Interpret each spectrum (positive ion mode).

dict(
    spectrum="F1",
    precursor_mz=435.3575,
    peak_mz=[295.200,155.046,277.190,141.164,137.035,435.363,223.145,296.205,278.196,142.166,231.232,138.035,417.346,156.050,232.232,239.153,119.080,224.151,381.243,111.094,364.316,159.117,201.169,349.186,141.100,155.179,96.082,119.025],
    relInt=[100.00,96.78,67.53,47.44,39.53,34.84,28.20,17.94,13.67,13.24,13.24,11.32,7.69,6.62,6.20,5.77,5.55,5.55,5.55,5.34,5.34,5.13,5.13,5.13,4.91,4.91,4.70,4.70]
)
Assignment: Likely formula C24H51O4P ([M+H]+, ion C24H52O4P+). Eluted at 502 s.
Annotated peaks: m/z 417.346 C24H50O3P+ (loss of H2O) | m/z 295.200 C14H32O4P+ | m/z 277.190 C14H30O3P+ | m/z 159.117 C12H15+ | m/z 155.179 C11H23+ | m/z 155.046 C4H12O4P+ | m/z 141.164 C10H21+ | m/z 137.035 C4H10O3P+

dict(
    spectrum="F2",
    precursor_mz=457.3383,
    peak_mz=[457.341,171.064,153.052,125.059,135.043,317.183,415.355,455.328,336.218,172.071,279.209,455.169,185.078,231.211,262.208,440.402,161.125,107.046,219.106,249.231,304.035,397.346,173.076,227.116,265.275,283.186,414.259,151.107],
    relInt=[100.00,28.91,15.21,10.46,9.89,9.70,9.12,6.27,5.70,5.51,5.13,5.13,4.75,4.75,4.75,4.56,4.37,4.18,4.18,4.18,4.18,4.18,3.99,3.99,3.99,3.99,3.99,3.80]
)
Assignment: Best ion formula, uncertain: C24H51NaO4P+. Another ion of the same compound would help confirm this. Eluted at 504 s.

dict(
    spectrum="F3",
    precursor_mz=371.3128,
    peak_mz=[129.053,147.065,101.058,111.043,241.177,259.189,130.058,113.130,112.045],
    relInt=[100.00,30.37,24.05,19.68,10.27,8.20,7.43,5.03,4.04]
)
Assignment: [M+H]+ of C22H42O4, probably Di(2-ethylhexyl) adipate, CCCCC(CC)COC(=O)CCCCC(=O)OCC(CC)CCCC. Likely class: Fatty Acyls. Eluted at 507 s.
Candidates for C22H42O4 [M+H]+, with the chance of each: Di(2-ethylhexyl) adipate, CCCCC(CC)COC(=O)CCCCC(=O)OCC(CC)CCCC, p=0.70 | bis(2,2,4-trimethylpentyl) hexanedioate, CC(C)CC(C)(C)COC(=O)CCCCC(=O)OCC(C)(C)CC(C)C, p=0.05 | Dioctyl adipate, CCCCCCCCOC(=O)CCCCC(=O)OCCCCCCCC, p=0.04 | none of these, p=0.21
Annotated peaks: m/z 259.189 C14H27O4+ | m/z 241.177 C14H25O3+ | m/z 147.065 C6H11O4+ | m/z 129.053 C6H9O3+ | m/z 111.043 C6H7O2+ | m/z 101.058 C5H9O2+

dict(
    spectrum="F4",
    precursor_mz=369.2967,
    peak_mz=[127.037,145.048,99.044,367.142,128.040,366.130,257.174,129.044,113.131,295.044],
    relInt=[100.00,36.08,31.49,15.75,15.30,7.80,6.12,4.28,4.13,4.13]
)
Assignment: Likely formula C22H40O4 ([M+H]+, ion C22H41O4+). Eluted at 510 s.
Annotated peaks: m/z 257.174 C14H25O4+ | m/z 145.048 C6H9O4+ | m/z 127.037 C6H7O3+ | m/z 113.131 C8H17+ | m/z 99.044 C5H7O2+

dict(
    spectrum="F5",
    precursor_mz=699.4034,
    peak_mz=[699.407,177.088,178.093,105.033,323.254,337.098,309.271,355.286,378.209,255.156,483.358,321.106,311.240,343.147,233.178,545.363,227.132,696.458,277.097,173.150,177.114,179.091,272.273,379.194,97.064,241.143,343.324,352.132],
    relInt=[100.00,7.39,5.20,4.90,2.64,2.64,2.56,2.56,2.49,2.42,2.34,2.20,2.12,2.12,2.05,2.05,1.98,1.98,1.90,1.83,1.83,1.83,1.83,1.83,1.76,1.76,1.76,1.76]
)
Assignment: Best ion formula, uncertain: C38H60NaO10+. Another ion of the same compound would help confirm this. Eluted at 512 s.
Annotated peaks: m/z 699.407 C38H60NaO10+ precursor | m/z 355.286 C21H39O4+ | m/z 321.106 C18H18NaO4+ | m/z 241.143 C13H21O4+ | m/z 105.033 C7H5O+ | m/z 97.064 C6H9O+

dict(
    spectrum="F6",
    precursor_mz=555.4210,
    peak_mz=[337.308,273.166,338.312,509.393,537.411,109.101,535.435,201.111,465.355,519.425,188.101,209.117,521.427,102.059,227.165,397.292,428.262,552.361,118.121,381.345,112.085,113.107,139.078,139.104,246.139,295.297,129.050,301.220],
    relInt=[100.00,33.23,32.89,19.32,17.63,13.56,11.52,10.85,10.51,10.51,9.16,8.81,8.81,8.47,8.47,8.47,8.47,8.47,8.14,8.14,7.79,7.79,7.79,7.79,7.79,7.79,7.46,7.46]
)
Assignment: Best ion formula, uncertain: C32H59O7+. Another ion of the same compound would help confirm this. Eluted at 521 s.
Annotated peaks: m/z 537.411 C32H57O6+ (loss of H2O) | m/z 465.355 C28H49O5+ (loss of C4H10O2) | m/z 397.292 C23H41O5+ | m/z 337.308 C22H41O2+ | m/z 295.297 C20H39O+ | m/z 273.166 C14H25O5+ | m/z 227.165 C13H23O3+ | m/z 209.117 C12H17O3+ | m/z 201.111 C10H17O4+ | m/z 109.101 C8H13+

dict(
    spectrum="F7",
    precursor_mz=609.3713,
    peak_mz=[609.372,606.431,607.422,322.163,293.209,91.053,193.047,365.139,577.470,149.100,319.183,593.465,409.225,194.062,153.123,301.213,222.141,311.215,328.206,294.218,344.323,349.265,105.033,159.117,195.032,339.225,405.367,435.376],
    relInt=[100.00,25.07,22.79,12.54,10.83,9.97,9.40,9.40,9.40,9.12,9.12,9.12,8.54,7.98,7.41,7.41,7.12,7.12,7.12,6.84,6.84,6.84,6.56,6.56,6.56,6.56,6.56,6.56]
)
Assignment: Best ion formula, uncertain: C32H58KO8+. Another ion of the same compound would help confirm this. Eluted at 523 s.

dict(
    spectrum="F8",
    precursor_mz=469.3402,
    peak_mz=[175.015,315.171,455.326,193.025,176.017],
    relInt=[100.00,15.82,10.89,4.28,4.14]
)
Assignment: Likely formula C27H49O4P ([M+H]+, ion C27H50O4P+). Eluted at 539 s.
Candidates for C27H49O4P [M+H]+, with the chance of each: CC(C)CCCCCCCCOP(=O)(OCCCCCCCC(C)C)Oc1ccccc1 (in silico), p=0.13 | CCCCCCCCCCCOP(=O)(OCCCCCCCCCC)Oc1ccccc1 (in silico), p=0.06 | none of these, p=0.81
Annotated peaks: m/z 455.326 C26H48O4P+ (loss of CH2) | m/z 315.171 C16H28O4P+

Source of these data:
Species: Homo sapiens
Acquired on: maXis
Material: skin swab
Data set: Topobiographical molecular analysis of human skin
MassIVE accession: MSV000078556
